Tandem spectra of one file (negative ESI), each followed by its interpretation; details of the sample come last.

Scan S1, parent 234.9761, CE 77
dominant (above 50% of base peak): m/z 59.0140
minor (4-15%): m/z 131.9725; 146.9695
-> Reads as inorganic or metal-containing ion. This scan alone may not settle the call. Eluted at 7.2 min.

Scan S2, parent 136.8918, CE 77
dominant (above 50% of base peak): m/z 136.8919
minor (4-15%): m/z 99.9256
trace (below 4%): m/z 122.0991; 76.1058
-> Reads as inorganic or metal-containing ion. This scan alone may not settle the call. The spectrum may be mixed. Eluted at 7.3 min.

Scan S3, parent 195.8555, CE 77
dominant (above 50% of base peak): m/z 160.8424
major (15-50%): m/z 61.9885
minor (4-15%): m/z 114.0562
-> Reads as inorganic or metal-containing ion. The spectrum may be mixed. Eluted at 7.3 min.

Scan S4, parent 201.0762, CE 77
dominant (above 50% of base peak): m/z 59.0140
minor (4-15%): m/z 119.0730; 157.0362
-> Best ion formula, uncertain: C9H13O5-. The spectrum may be mixed. Eluted at 7.2 min.
Peaks: m/z 59.0140 C2H3O2-

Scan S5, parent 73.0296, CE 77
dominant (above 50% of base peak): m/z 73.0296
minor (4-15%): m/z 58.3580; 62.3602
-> Best ion formula, uncertain: C3H5O2-. This scan alone may not settle the call. Eluted at 7.2 min.

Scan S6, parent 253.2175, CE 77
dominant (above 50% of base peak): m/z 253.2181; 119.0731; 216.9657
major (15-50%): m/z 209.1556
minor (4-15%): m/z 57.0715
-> Best ion formula, uncertain: C16H29O2-. The spectrum may be mixed. Eluted at 7.2 min.

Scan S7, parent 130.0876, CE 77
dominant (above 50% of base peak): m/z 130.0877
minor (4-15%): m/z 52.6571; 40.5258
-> Best ion formula, uncertain: C6H12NO2-. This scan alone may not settle the call. Eluted at 7.2 min.

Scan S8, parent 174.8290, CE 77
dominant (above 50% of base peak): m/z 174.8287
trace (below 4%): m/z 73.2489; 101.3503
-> Reads as inorganic or metal-containing ion. This scan alone may not settle the call. Eluted at 7.4 min.

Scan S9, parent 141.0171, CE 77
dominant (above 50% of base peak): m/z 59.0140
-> Probably not a sample metabolite as such: salt cluster ion, C4H6O4Na-. This scan alone may not settle the call. Eluted at 7.3 min.

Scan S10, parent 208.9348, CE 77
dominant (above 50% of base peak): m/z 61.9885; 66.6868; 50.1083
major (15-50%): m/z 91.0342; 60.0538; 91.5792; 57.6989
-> Reads as inorganic or metal-containing ion. This scan alone may not settle the call. Eluted at 7.3 min.

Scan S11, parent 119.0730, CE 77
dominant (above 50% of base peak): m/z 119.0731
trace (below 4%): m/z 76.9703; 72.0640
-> Reads as inorganic or metal-containing ion. This scan alone may not settle the call. Eluted at 7.2 min.

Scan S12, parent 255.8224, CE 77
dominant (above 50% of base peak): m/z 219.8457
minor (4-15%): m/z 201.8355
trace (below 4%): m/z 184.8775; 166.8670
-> Reads as inorganic or metal-containing ion. Eluted at 7.4 min.

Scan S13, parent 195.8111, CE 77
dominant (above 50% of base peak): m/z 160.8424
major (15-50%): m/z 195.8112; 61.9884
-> Reads as inorganic or metal-containing ion. This scan alone may not settle the call. Eluted at 7.3 min.

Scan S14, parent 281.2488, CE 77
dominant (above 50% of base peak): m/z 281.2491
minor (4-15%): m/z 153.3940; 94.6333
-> Ion formula C18H33O2-; adduct and structure open. This scan alone may not settle the call. Eluted at 7.2 min.

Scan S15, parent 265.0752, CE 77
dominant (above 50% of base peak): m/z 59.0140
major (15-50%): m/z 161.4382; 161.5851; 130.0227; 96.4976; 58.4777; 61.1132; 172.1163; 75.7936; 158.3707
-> Best ion formula, uncertain: C10H17O6S-. Some main peaks are unassigned, so the spectrum may be mixed. Eluted at 7.3 min.

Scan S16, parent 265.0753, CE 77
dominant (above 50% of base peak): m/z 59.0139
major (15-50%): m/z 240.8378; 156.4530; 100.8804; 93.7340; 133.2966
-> Best ion formula, uncertain: C10H17O6S-. Eluted at 7.2 min.
Peaks: m/z 59.0139 C2H3O2-

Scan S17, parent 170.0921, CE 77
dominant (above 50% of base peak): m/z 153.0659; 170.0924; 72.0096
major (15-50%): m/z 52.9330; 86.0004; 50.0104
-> Mass differences fit NH3 to 153.0659. Eluted at 7.2 min.

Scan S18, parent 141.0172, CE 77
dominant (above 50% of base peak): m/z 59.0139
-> Best ion formula, uncertain: C4H6NaO4-. Another ion of the same compound would help confirm this. Eluted at 7.2 min.
Peaks: m/z 59.0139 C2H3O2-

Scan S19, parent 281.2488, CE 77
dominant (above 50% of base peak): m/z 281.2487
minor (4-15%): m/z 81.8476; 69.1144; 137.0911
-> Best ion formula, uncertain: C18H33O2-. This scan alone may not settle the call. Eluted at 7.3 min.

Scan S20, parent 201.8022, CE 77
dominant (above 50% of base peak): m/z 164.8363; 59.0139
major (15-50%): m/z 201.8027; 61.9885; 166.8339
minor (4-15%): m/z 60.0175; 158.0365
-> Reads as inorganic or metal-containing ion. This scan alone may not settle the call. Eluted at 7.3 min.

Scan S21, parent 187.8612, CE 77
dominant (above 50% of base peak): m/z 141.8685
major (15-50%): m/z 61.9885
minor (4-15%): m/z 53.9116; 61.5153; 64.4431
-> Reads as inorganic or metal-containing ion. This scan alone may not settle the call. Eluted at 7.3 min.

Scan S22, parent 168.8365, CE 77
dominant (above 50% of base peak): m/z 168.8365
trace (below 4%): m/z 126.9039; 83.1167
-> Reads as inorganic or metal-containing ion. This scan alone may not settle the call. Eluted at 7.4 min.

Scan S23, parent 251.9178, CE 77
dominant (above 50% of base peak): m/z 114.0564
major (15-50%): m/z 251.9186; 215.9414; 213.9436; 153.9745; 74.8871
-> Reads as inorganic or metal-containing ion. Eluted at 7.2 min.

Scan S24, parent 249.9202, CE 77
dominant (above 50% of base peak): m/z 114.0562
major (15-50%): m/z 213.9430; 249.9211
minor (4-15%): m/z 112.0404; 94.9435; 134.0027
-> Mass differences fit HCl to 213.9430. Eluted at 7.2 min.

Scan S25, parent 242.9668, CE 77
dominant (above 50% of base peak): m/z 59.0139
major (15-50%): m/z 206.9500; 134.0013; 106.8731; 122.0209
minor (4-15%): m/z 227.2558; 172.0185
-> Best ion formula, uncertain: C9H8BrO3-. This scan alone may not settle the call. Eluted at 7.2 min.
Chance of each structure for C9H9BrO3 [M-H]-: (3-bromo-4-hydroxyphenyl)methyl acetate, CC(=O)OCc1ccc(O)c(Br)c1, p=0.17; other, p=0.83
Peaks: m/z 59.0139 C2H3O2-

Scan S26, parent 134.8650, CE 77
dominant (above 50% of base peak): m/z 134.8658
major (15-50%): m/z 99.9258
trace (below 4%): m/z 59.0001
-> Reads as inorganic or metal-containing ion. This scan alone may not settle the call. The spectrum may be mixed. Eluted at 7.3 min.

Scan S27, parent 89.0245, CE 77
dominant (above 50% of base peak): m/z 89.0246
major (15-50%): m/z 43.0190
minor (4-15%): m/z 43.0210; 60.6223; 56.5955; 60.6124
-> Ion formula C3H5O3-; adduct and structure open. This scan alone may not settle the call. Eluted at 7.4 min.
Peaks: m/z 43.0190 C2H3O-; m/z 89.0246 C3H5O3- precursor

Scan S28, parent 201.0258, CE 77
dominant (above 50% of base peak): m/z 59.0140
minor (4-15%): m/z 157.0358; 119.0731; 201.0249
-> Ranked ion formulas (unconfirmed): C5H13O4S2- 0.13. Eluted at 7.2 min.

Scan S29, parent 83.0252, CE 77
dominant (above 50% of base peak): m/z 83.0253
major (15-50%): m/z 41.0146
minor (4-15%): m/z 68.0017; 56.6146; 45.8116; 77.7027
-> C3H3N2O-; most likely C3H4N2O as [M-H]-. No structure assigned. Eluted at 7.3 min.
Chance of each structure for C3H4N2O [M-H]-: N-cyanoacetamide, CC(=O)NC#N, p=0.43; other, p=0.57
Peaks: m/z 68.0017 C2N2O-•; m/z 83.0253 C3H3N2O- precursor

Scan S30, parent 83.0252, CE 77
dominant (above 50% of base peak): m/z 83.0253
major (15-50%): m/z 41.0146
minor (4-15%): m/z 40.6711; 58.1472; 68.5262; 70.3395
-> C3H3N2O-; most likely C3H4N2O as [M-H]-. No structure assigned. This scan alone may not settle the call. Eluted at 7.3 min.
Chance of each structure for C3H4N2O [M-H]-: 1,3-Dihydroimidazol-2-one, O=c1[nH]cc[nH]1, p=0.26; Cyanoacetamide, N#CCC(N)=O, p=0.04; other, p=0.70

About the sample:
Source: Escherichia coli
Mass spectrometer: Thermo Orbitrap Exploris 240
Material: bacterial cell pellet
Time: 4 h
Dose: 4x MIC
Strain: clinical isolate
Study: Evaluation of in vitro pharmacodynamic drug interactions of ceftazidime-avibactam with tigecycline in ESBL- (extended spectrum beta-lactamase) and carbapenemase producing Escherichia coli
